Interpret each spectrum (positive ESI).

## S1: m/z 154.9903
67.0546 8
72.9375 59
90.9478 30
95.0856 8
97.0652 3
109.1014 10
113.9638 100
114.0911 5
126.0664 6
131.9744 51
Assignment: Likely inorganic or metal-containing ion. Observed at 250 s.

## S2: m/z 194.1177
58.0656 16 C3H8N+ (C8H8O2 lost)
89.0598 1
107.0491 3 C7H7O+ (C4H9NO lost)
135.0441 55 C8H7O2+ (C3H9N lost)
136.0473 2
167.0707 1
194.1176 100 C11H16NO2+ precursor
Assignment: Likely formula C11H16NO2 ([M]+, ion C11H16NO2+). Observed at 270 s.
Chance of each structure for C11H16NO2 [M]+: (4-carboxyphenyl)methyl-trimethylazanium, C[N+](C)(C)Cc1ccc(C(=O)O)cc1: 57%; (3-carboxyphenyl)methyl-trimethylazanium, C[N+](C)(C)Cc1cccc(C(=O)O)c1: 6%; not listed: 37%

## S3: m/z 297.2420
67.0546 44 C5H7+
69.0702 55 C5H9+
81.0701 81 C6H9+
93.0700 30 C7H9+
95.0856 100 C7H11+
107.0856 35 C8H11+ (C10H22O3 lost)
109.1013 54 C8H13+ (C10H20O3 lost)
121.1014 46 C9H13+ (C9H20O3 lost)
139.1118 63 C9H15O+ (C9H18O2 lost)
279.2318 77 C18H31O2+ (H2O lost)
Assignment: Probably FA 18:2;O, C18H32O3, as [M+H]+. Observed at 290 s.

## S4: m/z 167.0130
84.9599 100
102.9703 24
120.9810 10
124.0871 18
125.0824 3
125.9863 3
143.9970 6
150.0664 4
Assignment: Likely inorganic or metal-containing ion. Observed at 249 s.

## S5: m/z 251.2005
80.9482 24
81.0700 22 C6H9+ (C10H18O2 lost)
109.1011 13 C8H13+ (C8H14O2 lost)
121.1013 13 C9H13+ (C7H14O2 lost)
133.0649 16 C9H9O+ (C7H18O lost)
160.0757 23
163.0579 11
174.0920 19
209.1539 100 C13H21O2+ (C3H6 lost)
210.1572 37
Assignment: Best ion formula, uncertain: C16H27O2+. Observed at 239 s.
Chance of each structure for C16H26O2 [M+H]+: CC(=O)OC(C)C=CC1C(C)=CCC(C)C1(C)C: 9%; 1,5-Di-isobutyl-3,3-dimethyl[3,1,0]cyclohexadione, CC(C)CC12CC1(CC(C)C)C(=O)C(C)(C)C2=O: 7%; Sclareolide, CC1(C)CCCC2(C)C1CCC1(C)OC(=O)CC12: 6%; CC(C)C1(C(C)C)CC2CC1CC21COC(=O)C1: 5%; not listed: 73%

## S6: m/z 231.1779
55.0548 7 C4H7+ (C9H20OS lost)
57.0704 9 C4H9+ (C9H18OS lost)
62.9904 7 CH3OS+ (C12H24 lost)
69.0703 20 C5H9+ (C8H18OS lost)
71.0859 5 C5H11+ (C8H16OS lost)
77.0059 18 C2H5OS+ (C11H22 lost)
83.0857 14 C6H11+ (C7H16OS lost)
97.1013 11 C7H13+ (C6H14OS lost)
111.1168 4 C8H15+ (C5H12OS lost)
231.1780 100 C13H27OS+ precursor
Assignment: Likely formula C13H26OS ([M+H]+, ion C13H27OS+). Observed at 247 s.
Chance of each structure for C13H26OS [M+H]+: 1-sulfinyltridecane, CCCCCCCCCCCCC=S=O: 11%; not listed: 89%

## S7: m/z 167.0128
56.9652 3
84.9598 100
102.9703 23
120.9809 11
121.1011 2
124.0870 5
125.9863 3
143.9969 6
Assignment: Likely inorganic or metal-containing ion. Observed at 220 s.

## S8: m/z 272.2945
57.0704 8 C4H9+
62.0606 8 C2H8NO+
69.0703 6 C5H9+
81.0701 4 C6H9+ (C11H29NO lost)
90.0551 12
95.0855 5 C7H11+ (C10H27NO lost)
109.1011 5 C8H13+ (C9H25NO lost)
123.1170 4 C9H15+ (C8H23NO lost)
254.2847 4 C17H36N+ (H2O lost)
272.2947 100 C17H38NO+ precursor
Assignment: The ion is C17H38NO+. Observed at 254 s.

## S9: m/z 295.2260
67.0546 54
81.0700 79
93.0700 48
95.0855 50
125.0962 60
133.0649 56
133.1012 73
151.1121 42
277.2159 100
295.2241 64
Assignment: Precursor loses H2O to 277.2159. By mass alone: 133.1012 C10H13+, 95.0855 C7H11+, 93.0700 C7H9+, 81.0700 C6H9+, 67.0546 C5H7+. Observed at 234 s.

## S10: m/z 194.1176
58.0656 17 C3H8N+ (C8H8O2 lost)
89.0599 2
107.0494 2 C7H7O+ (C4H9NO lost)
135.0442 54 C8H7O2+ (C3H9N lost)
136.0473 2
194.1178 100 C11H16NO2+ precursor
Assignment: Likely formula C11H16NO2 ([M]+, ion C11H16NO2+). Observed at 293 s.
Chance of each structure for C11H16NO2 [M]+: (4-carboxyphenyl)methyl-trimethylazanium, C[N+](C)(C)Cc1ccc(C(=O)O)cc1: 57%; (3-carboxyphenyl)methyl-trimethylazanium, C[N+](C)(C)Cc1cccc(C(=O)O)c1: 6%; not listed: 37%

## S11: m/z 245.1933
55.0547 8 C4H7+ (C10H22OS lost)
57.0704 11 C4H9+ (C10H20OS lost)
69.0703 23 C5H9+ (C9H20OS lost)
71.0859 6 C5H11+ (C9H18OS lost)
77.0058 13 C2H5OS+ (C12H24 lost)
83.0857 16 C6H11+ (C8H18OS lost)
91.0213 8 C3H7OS+ (C11H22 lost)
97.1013 11 C7H13+ (C7H16OS lost)
111.1170 5 C8H15+ (C6H14OS lost)
245.1935 100 C14H29OS+ precursor
Assignment: Likely formula C14H28OS ([M+H]+, ion C14H29OS+). Observed at 263 s.

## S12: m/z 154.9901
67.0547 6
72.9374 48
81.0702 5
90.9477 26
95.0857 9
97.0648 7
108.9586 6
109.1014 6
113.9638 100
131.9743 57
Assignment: Likely inorganic or metal-containing ion. Observed at 231 s.

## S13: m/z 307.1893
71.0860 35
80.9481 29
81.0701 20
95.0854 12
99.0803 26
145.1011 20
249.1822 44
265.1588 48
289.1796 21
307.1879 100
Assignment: Precursor loses H2O to 289.1796. By mass alone: 145.1011 C11H13+, 95.0854 C7H11+, 81.0701 C6H9+, 71.0860 C5H11+. Observed at 228 s.

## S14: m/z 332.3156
57.0704 22 C4H9+
58.0656 9 C3H8N+
71.0859 17 C5H11+
74.0603 10 C3H8NO+
85.1013 12 C6H13+
88.0758 16 C4H10NO+
122.0813 24 C4H12NO3+
149.0600 29
284.2947 7 C18H38NO+ (CH4O2 lost)
332.3158 100 C19H42NO3+ precursor
Assignment: Best ion formula, uncertain: C19H42NO3+. This scan alone may not settle the call. Observed at 241 s.

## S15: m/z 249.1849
79.0543 58 C6H7+ (C10H18O2 lost)
80.9479 75
93.0699 96 C7H9+ (C9H16O2 lost)
95.0857 56 C7H11+ (C9H14O2 lost)
107.0856 64 C8H11+ (C8H14O2 lost)
133.1016 52 C10H13+ (C6H12O2 lost)
135.1165 49 C10H15+ (C6H10O2 lost)
147.1167 53 C11H15+ (C5H10O2 lost)
162.0428 100
249.1825 77 C16H25O2+ precursor
Assignment: The ion is C16H25O2+. Observed at 227 s.

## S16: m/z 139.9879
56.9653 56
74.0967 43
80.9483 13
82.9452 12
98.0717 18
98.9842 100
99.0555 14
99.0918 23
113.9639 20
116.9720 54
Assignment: Likely inorganic or metal-containing ion. This scan alone may not settle the call. Observed at 260 s.

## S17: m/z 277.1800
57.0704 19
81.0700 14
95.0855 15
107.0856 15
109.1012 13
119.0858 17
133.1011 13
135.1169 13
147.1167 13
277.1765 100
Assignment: By mass alone: 147.1167 C11H15+, 135.1169 C10H15+, 133.1011 C10H13+, 119.0858 C9H11+, 109.1012 C8H13+, 107.0856 C8H11+, 95.0855 C7H11+, 81.0700 C6H9+, 57.0704 C4H9+. Observed at 256 s.

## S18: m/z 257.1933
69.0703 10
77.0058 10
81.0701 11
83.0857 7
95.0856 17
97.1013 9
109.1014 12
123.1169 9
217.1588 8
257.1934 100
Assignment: Formula candidates: C15H29OS+ (91% of fragment height). Assuming C15H29OS+: fragments: 123.1169 C9H15+, 109.1014 C8H13+, 97.1013 C7H13+, 95.0856 C7H11+, 83.0857 C6H11+, 81.0701 C6H9+, 77.0058 C2H5OS+, 69.0703 C5H9+. Observed at 259 s.

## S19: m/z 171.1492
72.0447 51 C3H6NO+ (C6H13N lost)
83.0857 21 C6H11+ (C3H8N2O lost)
88.9528 22
89.0711 73 C3H9N2O+ (C6H10 lost)
100.1122 67 C6H14N+ (C3H5NO lost)
130.0613 26
130.9669 14
142.1467 37
148.9772 24
171.1495 100 C9H19N2O+ precursor
Assignment: Likely formula C9H18N2O ([M+H]+, ion C9H19N2O+). Observed at 239 s.
Chance of each structure for C9H18N2O [M+H]+: 3-Cyclohexyl-1,1-dimethylurea, CN(C)C(=O)NC1CCCCC1: 32%; 1-Cyclohexyl-3-ethylurea, CCNC(=O)NC1CCCCC1: 4%; not listed: 64%

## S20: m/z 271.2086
69.0702 15 C5H9+
81.0700 17 C6H9+ (C10H22OS lost)
83.0857 16 C6H11+ (C10H20OS lost)
95.0856 34 C7H11+ (C9H20OS lost)
97.1013 14 C7H13+ (C9H18OS lost)
109.1013 20 C8H13+ (C8H18OS lost)
111.1169 10 C8H15+ (C8H16OS lost)
123.1169 12 C9H15+ (C7H16OS lost)
137.1327 8 C10H17+ (C6H14OS lost)
271.2086 100 C16H31OS+ precursor
Assignment: Likely formula C16H30OS ([M+H]+, ion C16H31OS+). This scan alone may not settle the call. Observed at 260 s.

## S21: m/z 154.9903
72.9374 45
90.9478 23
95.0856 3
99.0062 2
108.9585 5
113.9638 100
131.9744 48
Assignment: Likely inorganic or metal-containing ion. Observed at 273 s.

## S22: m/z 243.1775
69.0703 6 C5H9+ (C9H18OS lost)
77.0058 7 C2H5OS+ (C12H22 lost)
81.0700 9 C6H9+ (C8H18OS lost)
83.0857 8 C6H11+ (C8H16OS lost)
95.0856 12 C7H11+ (C7H16OS lost)
97.1013 11 C7H13+ (C7H14OS lost)
109.1013 11 C8H13+ (C6H14OS lost)
111.1170 7 C8H15+ (C6H12OS lost)
123.1170 10 C9H15+ (C5H12OS lost)
243.1778 100 C14H27OS+ precursor
Assignment: Likely formula C14H26OS ([M+H]+, ion C14H27OS+). This scan alone may not settle the call. Observed at 230 s.

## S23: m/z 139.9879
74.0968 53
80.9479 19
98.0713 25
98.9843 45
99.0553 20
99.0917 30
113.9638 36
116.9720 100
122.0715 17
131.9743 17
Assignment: Likely inorganic or metal-containing ion. This scan alone may not settle the call. Observed at 289 s.

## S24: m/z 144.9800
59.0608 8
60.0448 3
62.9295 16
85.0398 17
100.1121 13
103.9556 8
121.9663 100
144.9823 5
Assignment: Not annotated. Observed at 287 s.

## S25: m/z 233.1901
57.0704 14 C4H9+ (C12H16O lost)
69.0703 9 C5H9+ (C11H16O lost)
70.0737 3
71.0859 13 C5H11+ (C11H14O lost)
83.0858 6 C6H11+ (C10H14O lost)
85.1014 7 C6H13+ (C10H12O lost)
89.0600 5
107.0703 3
217.1593 12 C15H21O+ (CH4 lost)
233.1911 100 C16H25O+ precursor
Assignment: Best ion formula, uncertain: C16H25O+. Observed at 245 s.
Chance of each structure for C16H24O [M+H]+: 1-(3,5-ditert-butylphenyl)ethanone, CC(=O)c1cc(C(C)(C)C)cc(C(C)(C)C)c1: 10%; not listed: 90%

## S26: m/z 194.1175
57.0704 1
58.0656 16 C3H8N+ (C8H8O2 lost)
81.0701 1
89.0597 2
95.0857 2
107.0490 3 C7H7O+ (C4H9NO lost)
109.1012 3 C8H13+ (C3H3NO2 lost)
135.0441 55 C8H7O2+ (C3H9N lost)
136.0475 2
194.1176 100 C11H16NO2+ precursor
Assignment: Likely formula C11H16NO2 ([M]+, ion C11H16NO2+). Observed at 226 s.
Chance of each structure for C11H16NO2 [M]+: (4-carboxyphenyl)methyl-trimethylazanium, C[N+](C)(C)Cc1ccc(C(=O)O)cc1: 57%; (3-carboxyphenyl)methyl-trimethylazanium, C[N+](C)(C)Cc1cccc(C(=O)O)c1: 6%; not listed: 37%

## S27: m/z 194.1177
58.0656 18 C3H8N+ (C8H8O2 lost)
89.0600 2
107.0493 3 C7H7O+ (C4H9NO lost)
135.0443 55 C8H7O2+ (C3H9N lost)
136.0478 2
167.0704 2
194.1178 100 C11H16NO2+ precursor
Assignment: Likely formula C11H16NO2 ([M]+, ion C11H16NO2+). Observed at 248 s.
Chance of each structure for C11H16NO2 [M]+: (4-carboxyphenyl)methyl-trimethylazanium, C[N+](C)(C)Cc1ccc(C(=O)O)cc1: 57%; (3-carboxyphenyl)methyl-trimethylazanium, C[N+](C)(C)Cc1cccc(C(=O)O)c1: 6%; not listed: 37%

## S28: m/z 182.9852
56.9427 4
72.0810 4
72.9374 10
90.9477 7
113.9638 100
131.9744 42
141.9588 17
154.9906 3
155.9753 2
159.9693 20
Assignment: Likely inorganic or metal-containing ion. Observed at 283 s.

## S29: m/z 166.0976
83.0606 8 C4H7N2+ (C4H5NO lost)
84.9599 40
102.9703 9
107.0604 6 C6H7N2+ (C2H5NO lost)
124.0870 100 C6H10N3+ (C2H2O lost)
125.0711 9 C6H9N2O+ (C2H3N lost)
125.0822 10
148.0869 12 C8H10N3+ (H2O lost)
149.0718 6 C8H9N2O+ (NH3 lost)
166.0975 38 C8H12N3O+ precursor
Assignment: Likely formula C8H11N3O ([M+H]+, ion C8H12N3O+). Observed at 283 s.
Chance of each structure for C8H11N3O [M+H]+: N-(2,4-diaminophenyl)acetamide, CC(=O)Nc1ccc(N)cc1N: 8%; CC(=O)Nc1cnc(C)nc1C (in silico): 5%; N-(2,5-dimethylpyrimidin-4-yl)acetamide, CC(=O)Nc1nc(C)ncc1C (in silico): 3%; not listed: 84%

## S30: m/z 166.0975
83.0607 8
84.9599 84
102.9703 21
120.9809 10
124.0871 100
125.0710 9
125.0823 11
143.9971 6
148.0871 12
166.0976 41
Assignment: Best ion formula, uncertain: C8H12N3O+. Observed at 268 s.

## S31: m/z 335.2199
67.0548 24 C5H7+
69.0703 12 C5H9+
71.0860 11 C5H11+
81.0701 35 C6H9+
95.0857 29 C7H11+
105.0699 11 C8H9+
109.1012 13 C8H13+
121.1015 12 C9H13+
317.2471 11
335.2181 100 C18H32NaO4+ precursor
Assignment: Best ion formula, uncertain: C18H32NaO4+. Observed at 240 s.

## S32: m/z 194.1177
58.0656 17 C3H8N+ (C8H8O2 lost)
89.0597 2
95.0491 1
107.0491 3 C7H7O+ (C4H9NO lost)
135.0441 50 C8H7O2+ (C3H9N lost)
136.0475 2
167.0701 1
194.1176 100 C11H16NO2+ precursor
Assignment: Likely formula C11H16NO2 ([M]+, ion C11H16NO2+). Observed at 259 s.
Chance of each structure for C11H16NO2 [M]+: (4-carboxyphenyl)methyl-trimethylazanium, C[N+](C)(C)Cc1ccc(C(=O)O)cc1: 57%; (3-carboxyphenyl)methyl-trimethylazanium, C[N+](C)(C)Cc1cccc(C(=O)O)c1: 6%; not listed: 37%

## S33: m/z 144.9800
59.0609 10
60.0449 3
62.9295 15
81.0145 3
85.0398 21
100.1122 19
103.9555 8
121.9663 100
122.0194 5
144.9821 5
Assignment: No confident match or formula. Observed at 262 s.

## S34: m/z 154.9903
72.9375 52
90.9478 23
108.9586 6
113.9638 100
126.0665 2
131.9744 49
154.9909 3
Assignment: Likely inorganic or metal-containing ion. Observed at 286 s.

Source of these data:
Source given for the study: environmental samples
Instrument: Q Exactive
Preparation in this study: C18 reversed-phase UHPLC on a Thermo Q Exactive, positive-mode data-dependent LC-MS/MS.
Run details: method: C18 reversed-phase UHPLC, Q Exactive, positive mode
Title: EMP 500 Metabolomics
Keywords: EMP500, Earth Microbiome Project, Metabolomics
